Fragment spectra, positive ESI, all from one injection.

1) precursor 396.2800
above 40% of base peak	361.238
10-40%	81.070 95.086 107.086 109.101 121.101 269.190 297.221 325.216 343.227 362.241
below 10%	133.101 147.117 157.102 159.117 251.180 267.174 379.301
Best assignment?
Fragments with one fitting formula: 159.117 C12H15+, 157.102 C12H13+, 147.117 C11H15+, 109.101 C8H13+, 107.086 C8H11+, 95.086 C7H11+, 81.070 C6H9+. No confident formula. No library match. RT 224 s.

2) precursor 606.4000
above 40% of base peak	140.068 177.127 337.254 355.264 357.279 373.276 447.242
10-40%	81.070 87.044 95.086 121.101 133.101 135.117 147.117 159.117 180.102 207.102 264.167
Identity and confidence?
Fragments with one fitting formula: 159.117 C12H15+, 147.117 C11H15+, 135.117 C10H15+, 95.086 C7H11+, 87.044 C4H7O2+, 81.070 C6H9+. No confident formula. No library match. RT 280 s.

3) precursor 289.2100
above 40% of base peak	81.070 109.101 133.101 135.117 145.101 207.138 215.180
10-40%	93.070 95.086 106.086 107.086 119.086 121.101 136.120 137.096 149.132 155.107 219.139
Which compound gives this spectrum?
Fragments with one fitting formula: 109.101 C8H13+, 106.086 C4H12NO2+, 95.086 C7H11+, 81.070 C6H9+. Candidate ion formulas, none certain: C14H29N2O4+, score 0.09. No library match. RT 290 s.

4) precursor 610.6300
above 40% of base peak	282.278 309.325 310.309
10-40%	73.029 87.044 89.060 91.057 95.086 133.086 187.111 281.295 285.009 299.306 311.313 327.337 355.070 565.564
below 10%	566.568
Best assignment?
Fragments with one fitting formula: 95.086 C7H11+, 89.060 C4H9O2+, 87.044 C4H7O2+, 73.029 C3H5O2+. Commonly read as 89.060 (polyethylene glycol unit), though other structures fit. No confident formula. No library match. RT 347 s.

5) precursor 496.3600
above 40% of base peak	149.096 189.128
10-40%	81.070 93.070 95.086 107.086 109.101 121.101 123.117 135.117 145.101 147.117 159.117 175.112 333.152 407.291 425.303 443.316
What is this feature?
Fragments with one fitting formula: 159.117 C12H15+, 147.117 C11H15+, 145.101 C11H13+, 135.117 C10H15+, 123.117 C9H15+, 109.101 C8H13+, 107.086 C8H11+, 95.086 C7H11+, 93.070 C7H9+, 81.070 C6H9+. Candidate ion formulas, none certain: C28H50NO6+, score 0.13. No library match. RT 254 s.

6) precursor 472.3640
above 40% of base peak	81.070 [C6H9+] 95.086 [C7H11+] 107.085 [C8H11+] 109.101 [C8H13+] 121.101 159.117 [C12H15+] 383.295 [C26H39O2+ loss of H11NO4] 401.306 [C26H41O3+ loss of H9NO3]
10-40%	93.070 [C7H9+] 119.086 [C9H11+] 123.117 [C9H15+] 129.091 [C7H13O2+] 133.101 135.117 [C10H15+] 145.101 [C11H13+] 157.101 [C12H13+] 173.132 [C13H17+] 455.236
Which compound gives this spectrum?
Ion formula probably C26H50NO6+. Estimated probability 0.68. RT 201 s.

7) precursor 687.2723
above 40% of base peak	180.102 [C10H14NO2+] 343.165 589.302 [C33H41N4O6+ loss of H2O4S]
10-40%	303.170 [C17H23N2O3+] 331.162 344.168 464.218 465.222 590.307
below 10%	89.060 [C4H9O2+] 133.086 299.140 305.185 [C17H25N2O3+] 343.204 450.205 466.234 467.242
Identity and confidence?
Ion formula probably C33H43N4O10S+. Estimated probability 0.54. RT 161 s.

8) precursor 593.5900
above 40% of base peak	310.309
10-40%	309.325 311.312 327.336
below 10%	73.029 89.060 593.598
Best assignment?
Fragments with one fitting formula: 89.060 C4H9O2+, 73.029 C3H5O2+. No confident formula. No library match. RT 366 s.

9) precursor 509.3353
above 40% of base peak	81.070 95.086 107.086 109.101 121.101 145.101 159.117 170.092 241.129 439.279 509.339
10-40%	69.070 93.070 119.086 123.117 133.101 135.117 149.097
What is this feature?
Fragments with one fitting formula: 159.117 C12H15+, 145.101 C11H13+, 135.117 C10H15+, 123.117 C9H15+, 119.086 C9H11+, 109.101 C8H13+, 107.086 C8H11+, 95.086 C7H11+, 93.070 C7H9+, 81.070 C6H9+, 69.070 C5H9+. No confident formula. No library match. RT 234 s.

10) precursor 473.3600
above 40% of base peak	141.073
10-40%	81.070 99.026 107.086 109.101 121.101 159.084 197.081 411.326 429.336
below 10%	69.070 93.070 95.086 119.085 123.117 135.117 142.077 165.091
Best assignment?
Ion formula probably C30H49O4+. Much of the strong signal is not assigned to this ion. RT 336 s.

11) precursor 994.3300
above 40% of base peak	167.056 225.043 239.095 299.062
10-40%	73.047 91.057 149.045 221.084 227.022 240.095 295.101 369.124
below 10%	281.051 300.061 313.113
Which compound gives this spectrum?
Reads as siloxane background ion. Estimated probability 0.95. RT 461 s.

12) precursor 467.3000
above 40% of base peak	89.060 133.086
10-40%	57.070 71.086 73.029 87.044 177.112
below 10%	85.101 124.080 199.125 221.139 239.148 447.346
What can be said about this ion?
Fragments with one fitting formula: 89.060 C4H9O2+, 87.044 C4H7O2+, 85.101 C6H13+, 73.029 C3H5O2+, 71.086 C5H11+, 57.070 C4H9+. Commonly read as 89.060 (polyethylene glycol unit), though other structures fit. Candidate ion formulas, none certain: C26H43O7+, score 0.42. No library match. RT 352 s.

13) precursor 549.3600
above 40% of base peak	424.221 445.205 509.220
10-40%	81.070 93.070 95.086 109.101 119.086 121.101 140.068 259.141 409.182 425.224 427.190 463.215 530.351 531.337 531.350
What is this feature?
Neutral losses: H2O to 531.350. Fragments with one fitting formula: 119.086 C9H11+, 109.101 C8H13+, 95.086 C7H11+, 93.070 C7H9+, 81.070 C6H9+. No confident formula. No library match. RT 244 s.

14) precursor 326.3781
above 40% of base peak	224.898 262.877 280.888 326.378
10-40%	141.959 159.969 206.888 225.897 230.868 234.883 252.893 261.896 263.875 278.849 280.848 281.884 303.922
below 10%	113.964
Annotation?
Ion formula probably C22H48N+. Much of the strong signal is not assigned to this ion. RT 464 s.

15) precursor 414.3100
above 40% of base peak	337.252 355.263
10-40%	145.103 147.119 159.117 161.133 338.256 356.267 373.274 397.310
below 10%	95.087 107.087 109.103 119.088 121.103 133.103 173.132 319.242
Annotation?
Fragments with one fitting formula: 173.132 C13H17+, 161.133 C12H17+, 159.117 C12H15+. No confident formula. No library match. RT 279 s.

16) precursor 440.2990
above 40% of base peak	81.070 [C6H9+] 93.070 [C7H9+] 95.086 [C7H11+] 107.086 [C8H11+] 109.101 [C8H13+] 119.086 [C9H11+] 121.101 130.065 133.101 135.117 [C10H15+] 145.101 [C11H13+] 147.117 [C11H15+] 159.117 [C12H15+] 161.133 [C12H17+] 225.164 [C17H21+] 351.231 [C24H31O2+ loss of H11NO4] 369.243 [C24H33O3+ loss of H9NO3] 387.253 [C24H35O4+ loss of 2 H2O + NH3]
Annotation?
Ion formula probably C24H42NO6+. Estimated probability 0.70. RT 227 s.

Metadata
Sample origin: Rattus norvegicus
Instrument: Q Exactive
Study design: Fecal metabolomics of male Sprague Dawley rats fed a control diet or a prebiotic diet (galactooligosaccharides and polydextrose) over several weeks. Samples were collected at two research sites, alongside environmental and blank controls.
Sample metadata: material: feces
Project: ONR RatStudy
